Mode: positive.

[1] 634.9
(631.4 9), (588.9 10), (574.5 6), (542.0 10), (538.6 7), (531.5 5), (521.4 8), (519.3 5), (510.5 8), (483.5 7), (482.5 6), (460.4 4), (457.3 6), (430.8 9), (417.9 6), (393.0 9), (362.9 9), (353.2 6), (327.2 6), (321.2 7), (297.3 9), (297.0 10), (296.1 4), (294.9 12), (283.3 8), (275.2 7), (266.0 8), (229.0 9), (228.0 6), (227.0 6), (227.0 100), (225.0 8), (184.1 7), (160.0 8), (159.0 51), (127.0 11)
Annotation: Likely inorganic or metal-containing ion. A better scan would help confirm this. RT 10.1 min.

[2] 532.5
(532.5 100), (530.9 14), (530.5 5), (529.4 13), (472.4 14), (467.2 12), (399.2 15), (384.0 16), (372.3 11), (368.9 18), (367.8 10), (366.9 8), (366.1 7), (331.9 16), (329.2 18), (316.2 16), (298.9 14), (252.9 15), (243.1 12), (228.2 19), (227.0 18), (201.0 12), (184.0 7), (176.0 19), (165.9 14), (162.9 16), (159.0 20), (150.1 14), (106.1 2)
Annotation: Ion formula C32H63NNaO3+; adduct and structure open. Another ion of the same compound would help confirm this. RT 10.2 min.

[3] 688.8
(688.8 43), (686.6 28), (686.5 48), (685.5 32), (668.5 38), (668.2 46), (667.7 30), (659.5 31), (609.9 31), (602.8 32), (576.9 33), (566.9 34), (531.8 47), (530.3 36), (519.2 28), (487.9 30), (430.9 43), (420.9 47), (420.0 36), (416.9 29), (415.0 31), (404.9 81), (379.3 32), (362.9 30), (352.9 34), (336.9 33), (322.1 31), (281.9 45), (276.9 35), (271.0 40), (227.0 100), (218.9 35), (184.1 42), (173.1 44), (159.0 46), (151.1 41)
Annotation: Likely inorganic or metal-containing ion. RT 10.3 min.

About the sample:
Sample origin: Homo sapiens
MS platform: maXis
Method: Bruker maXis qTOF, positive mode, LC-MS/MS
Extract: ethyl acetate then methanol
Clinical group: cystic fibrosis
Material: sputum
Project: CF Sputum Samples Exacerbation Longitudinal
Keywords: cystic fibrosis, sputum
